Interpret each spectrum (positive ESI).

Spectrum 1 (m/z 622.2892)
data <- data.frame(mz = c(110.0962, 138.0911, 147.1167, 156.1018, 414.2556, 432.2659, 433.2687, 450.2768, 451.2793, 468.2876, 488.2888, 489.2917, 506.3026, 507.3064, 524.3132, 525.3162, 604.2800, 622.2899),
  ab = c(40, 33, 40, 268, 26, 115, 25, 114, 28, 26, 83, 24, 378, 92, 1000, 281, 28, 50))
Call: Losses from the precursor: H3PO4 to 524.3132. Fragments with one fitting formula: 156.1018 C8H14NO2+. RT 18.1 min.

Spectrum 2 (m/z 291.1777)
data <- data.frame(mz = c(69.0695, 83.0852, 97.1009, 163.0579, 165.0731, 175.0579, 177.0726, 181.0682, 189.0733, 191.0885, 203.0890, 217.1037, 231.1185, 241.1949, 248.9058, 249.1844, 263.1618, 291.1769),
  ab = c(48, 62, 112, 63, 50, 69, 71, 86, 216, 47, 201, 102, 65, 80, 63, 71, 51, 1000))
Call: Tentative composition C18H27OS+. This scan alone may not settle the call. Estimated probability 0.86. RT 18.0 min.
Peak formulas, by exact mass: 291.1769: C18H27OS+ precursor | 241.1949: C18H25+ (loss of H2OS) | 217.1037: C14H17S+ (loss of C4H10O) | 203.0890: C13H15S+ (loss of C5H12O) | 191.0885: C12H15S+ | 189.0733: C12H13S+ | 181.0682: C10H13OS+ | 177.0726: C11H13S+ | 175.0579: C11H11S+ | 165.0731: C10H13S+ | 163.0579: C10H11S+ | 97.1009: C7H13+ | 83.0852: C6H11+ | 69.0695: C5H9+

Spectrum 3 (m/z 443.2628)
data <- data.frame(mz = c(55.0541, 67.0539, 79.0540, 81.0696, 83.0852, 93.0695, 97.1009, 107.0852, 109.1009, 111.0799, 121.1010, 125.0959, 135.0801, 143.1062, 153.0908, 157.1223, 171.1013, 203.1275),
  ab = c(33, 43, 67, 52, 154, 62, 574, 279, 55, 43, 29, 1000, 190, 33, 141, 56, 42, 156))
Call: Likely formula C23H38O8 ([M+H]+, ion C23H39O8+). Estimated probability 0.73. RT 18.1 min.
Peak formulas, by exact mass: 203.1275: C10H19O4+ | 171.1013: C9H15O3+ | 157.1223: C9H17O2+ | 153.0908: C9H13O2+ | 135.0801: C9H11O+ | 125.0959: C8H13O+ | 111.0799: C7H11O+ | 109.1009: C8H13+ | 107.0852: C8H11+ | 97.1009: C7H13+ | 93.0695: C7H9+ | 83.0852: C6H11+ | 81.0696: C6H9+ | 79.0540: C6H7+ | 67.0539: C5H7+

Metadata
Source given for the study: environmental samples
MS platform: Q Exactive
Preparation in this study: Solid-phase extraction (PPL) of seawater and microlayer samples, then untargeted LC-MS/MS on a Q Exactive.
Setting: seaspray mesocosm
Extract: solid-phase extraction (PPL)
Material: dissolved organic matter
Data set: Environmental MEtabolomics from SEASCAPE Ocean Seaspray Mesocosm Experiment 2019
